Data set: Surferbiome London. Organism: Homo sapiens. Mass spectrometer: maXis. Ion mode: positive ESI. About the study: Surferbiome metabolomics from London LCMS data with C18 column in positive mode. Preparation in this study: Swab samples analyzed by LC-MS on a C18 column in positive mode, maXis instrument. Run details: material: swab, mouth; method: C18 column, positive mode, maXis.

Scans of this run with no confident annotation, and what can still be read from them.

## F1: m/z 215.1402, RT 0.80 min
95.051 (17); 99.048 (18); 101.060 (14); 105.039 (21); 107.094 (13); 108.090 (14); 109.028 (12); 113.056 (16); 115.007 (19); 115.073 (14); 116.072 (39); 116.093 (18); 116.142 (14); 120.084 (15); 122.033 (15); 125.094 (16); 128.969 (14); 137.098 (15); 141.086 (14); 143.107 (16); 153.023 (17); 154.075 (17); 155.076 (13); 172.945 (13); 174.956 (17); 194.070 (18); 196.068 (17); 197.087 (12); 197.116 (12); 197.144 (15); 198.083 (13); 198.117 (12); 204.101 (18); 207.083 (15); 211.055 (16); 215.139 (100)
Tentative composition C10H19N2O3+. The call may need more than this one scan. Much of the strong signal is not assigned to this ion.

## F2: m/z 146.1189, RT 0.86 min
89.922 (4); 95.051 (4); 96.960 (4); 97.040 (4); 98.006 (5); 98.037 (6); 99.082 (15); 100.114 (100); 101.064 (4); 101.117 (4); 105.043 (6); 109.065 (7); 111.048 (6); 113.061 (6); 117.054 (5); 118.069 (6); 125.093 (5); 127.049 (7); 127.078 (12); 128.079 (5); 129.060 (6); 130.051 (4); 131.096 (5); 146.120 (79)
Precursor loses CH2O2 to 100.114.

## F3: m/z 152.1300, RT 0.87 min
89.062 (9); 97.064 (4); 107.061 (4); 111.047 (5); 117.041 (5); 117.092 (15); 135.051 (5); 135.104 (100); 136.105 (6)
Precursor loses NH3 to 135.104, H2O + NH3 to 117.092.

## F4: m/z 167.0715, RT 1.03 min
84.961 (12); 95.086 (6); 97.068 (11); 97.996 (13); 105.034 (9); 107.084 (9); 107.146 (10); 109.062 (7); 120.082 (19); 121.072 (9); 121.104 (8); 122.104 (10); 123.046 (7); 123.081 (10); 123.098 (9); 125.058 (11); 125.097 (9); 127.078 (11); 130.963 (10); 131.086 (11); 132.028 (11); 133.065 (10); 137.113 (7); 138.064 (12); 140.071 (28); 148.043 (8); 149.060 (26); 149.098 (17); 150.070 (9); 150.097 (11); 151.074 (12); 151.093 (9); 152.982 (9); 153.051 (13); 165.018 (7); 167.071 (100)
Precursor loses H2O to 149.060, CO2 to 123.081. Low-mass fragments fit 123.081 C8H11O+, 95.086 C7H11+.

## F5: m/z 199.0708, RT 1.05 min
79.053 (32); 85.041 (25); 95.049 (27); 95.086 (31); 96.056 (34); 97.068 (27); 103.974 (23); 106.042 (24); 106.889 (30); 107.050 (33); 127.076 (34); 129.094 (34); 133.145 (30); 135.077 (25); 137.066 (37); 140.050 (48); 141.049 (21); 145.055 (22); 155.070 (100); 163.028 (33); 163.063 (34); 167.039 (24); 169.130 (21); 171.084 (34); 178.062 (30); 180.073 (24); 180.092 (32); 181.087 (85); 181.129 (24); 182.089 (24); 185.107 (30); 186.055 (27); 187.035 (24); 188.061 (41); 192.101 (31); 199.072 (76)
Low-mass fragments fit 155.070 C8H11O3+, 127.076 C7H11O2+, 95.049 C6H7O+.

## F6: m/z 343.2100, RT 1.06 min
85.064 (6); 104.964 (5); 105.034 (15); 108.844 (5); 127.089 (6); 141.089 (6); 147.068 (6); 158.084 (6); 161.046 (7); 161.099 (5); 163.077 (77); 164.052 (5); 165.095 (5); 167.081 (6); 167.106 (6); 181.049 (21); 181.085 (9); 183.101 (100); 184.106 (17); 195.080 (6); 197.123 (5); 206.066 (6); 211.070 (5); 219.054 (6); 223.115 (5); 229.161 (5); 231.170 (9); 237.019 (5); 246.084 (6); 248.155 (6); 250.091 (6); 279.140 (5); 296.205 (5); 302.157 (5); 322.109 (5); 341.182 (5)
Tentative composition C16H32NaO6+.

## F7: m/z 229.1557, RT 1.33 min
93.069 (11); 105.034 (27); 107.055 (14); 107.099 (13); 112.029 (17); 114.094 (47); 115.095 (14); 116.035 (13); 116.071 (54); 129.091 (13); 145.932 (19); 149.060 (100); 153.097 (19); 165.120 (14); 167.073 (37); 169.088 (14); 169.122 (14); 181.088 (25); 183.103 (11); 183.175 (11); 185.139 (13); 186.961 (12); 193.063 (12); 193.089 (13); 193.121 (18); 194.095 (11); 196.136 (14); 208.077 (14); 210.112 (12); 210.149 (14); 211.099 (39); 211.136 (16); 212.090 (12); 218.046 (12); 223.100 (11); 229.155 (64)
Tentative composition C11H21N2O3+. The call may need more than this one scan. Much of the strong signal is not assigned to this ion.

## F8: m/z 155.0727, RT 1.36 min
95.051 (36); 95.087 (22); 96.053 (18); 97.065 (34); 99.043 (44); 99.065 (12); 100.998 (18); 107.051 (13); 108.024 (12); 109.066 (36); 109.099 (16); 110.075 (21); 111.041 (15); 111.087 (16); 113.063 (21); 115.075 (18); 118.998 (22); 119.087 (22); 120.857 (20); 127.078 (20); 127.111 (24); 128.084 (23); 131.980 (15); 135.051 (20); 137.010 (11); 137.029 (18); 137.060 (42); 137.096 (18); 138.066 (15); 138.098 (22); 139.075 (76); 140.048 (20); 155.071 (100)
Precursor loses H2O to 137.060, C2H2O to 113.063, CH2O2 to 109.066, C2H4O2 to 95.051. Low-mass fragments fit 97.065 C6H9O+.

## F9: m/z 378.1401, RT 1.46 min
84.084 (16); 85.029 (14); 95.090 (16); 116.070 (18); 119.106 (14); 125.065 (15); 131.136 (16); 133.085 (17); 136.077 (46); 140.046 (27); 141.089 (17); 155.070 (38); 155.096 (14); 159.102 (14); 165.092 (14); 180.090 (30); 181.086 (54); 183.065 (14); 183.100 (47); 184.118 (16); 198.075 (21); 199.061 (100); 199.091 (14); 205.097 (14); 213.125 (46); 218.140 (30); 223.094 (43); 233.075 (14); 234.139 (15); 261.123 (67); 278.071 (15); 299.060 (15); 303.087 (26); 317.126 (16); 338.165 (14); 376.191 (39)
Tentative composition C15H24NO10+. Another ion of the same compound would help confirm this.

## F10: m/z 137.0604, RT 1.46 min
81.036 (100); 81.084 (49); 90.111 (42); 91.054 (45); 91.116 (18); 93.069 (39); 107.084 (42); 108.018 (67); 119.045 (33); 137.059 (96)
C8H9O2+; most likely C8H8O2 as [M+H]+. No structure assigned.

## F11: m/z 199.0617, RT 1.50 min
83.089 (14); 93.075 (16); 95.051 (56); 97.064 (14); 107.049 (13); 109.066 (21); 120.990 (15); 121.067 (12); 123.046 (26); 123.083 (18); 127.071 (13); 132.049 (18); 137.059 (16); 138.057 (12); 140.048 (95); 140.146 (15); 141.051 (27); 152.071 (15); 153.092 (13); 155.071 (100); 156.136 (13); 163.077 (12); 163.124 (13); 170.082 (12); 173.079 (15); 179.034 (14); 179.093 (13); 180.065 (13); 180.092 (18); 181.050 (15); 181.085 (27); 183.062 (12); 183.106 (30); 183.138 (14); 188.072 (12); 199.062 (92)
Precursor loses H2O to 181.050, CO2 to 155.071. Low-mass fragments fit 107.049 C7H7O+.

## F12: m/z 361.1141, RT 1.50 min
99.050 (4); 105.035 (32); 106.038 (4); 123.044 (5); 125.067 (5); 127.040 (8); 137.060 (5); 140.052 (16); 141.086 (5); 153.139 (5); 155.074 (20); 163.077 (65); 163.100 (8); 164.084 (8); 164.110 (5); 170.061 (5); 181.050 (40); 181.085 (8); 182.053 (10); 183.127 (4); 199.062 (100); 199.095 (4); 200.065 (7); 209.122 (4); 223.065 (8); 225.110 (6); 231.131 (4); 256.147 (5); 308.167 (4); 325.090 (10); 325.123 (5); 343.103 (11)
Ion formula C15H21O10+; adduct and structure open.

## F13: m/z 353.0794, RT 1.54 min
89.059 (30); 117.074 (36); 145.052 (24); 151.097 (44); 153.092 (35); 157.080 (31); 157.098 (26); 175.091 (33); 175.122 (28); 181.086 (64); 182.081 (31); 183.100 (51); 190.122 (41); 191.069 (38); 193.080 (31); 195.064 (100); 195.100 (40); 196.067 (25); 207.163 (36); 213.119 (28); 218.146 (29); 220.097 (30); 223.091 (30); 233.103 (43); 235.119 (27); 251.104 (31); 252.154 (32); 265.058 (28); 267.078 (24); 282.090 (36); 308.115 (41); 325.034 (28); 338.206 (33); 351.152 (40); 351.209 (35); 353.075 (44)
Precursor loses C3H2O3 to 267.078. Low-mass fragments fit 89.059 C4H9O2+. Often a marker: 89.059 (polyethylene glycol unit); isomers are possible.

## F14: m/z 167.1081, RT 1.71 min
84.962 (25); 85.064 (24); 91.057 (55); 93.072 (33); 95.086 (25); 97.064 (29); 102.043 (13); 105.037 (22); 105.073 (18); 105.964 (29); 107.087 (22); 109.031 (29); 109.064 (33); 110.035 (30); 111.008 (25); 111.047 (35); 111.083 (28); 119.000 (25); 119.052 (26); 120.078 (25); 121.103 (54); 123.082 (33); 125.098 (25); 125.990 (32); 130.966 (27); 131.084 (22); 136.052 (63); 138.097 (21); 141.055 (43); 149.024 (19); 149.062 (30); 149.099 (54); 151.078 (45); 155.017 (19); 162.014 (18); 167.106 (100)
Precursor loses C2H2O to 125.098, CH2O2 to 121.103, C2H4O2 to 107.087. Low-mass fragments fit 95.086 C7H11+.

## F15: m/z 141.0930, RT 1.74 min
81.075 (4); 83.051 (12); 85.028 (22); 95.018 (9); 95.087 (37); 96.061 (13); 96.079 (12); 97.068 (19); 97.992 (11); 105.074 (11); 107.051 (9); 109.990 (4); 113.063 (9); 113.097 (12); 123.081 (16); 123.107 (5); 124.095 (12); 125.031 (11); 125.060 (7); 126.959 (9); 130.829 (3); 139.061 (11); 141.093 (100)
Precursor loses H2O to 123.081, CO to 113.097, CH2O2 to 95.087.
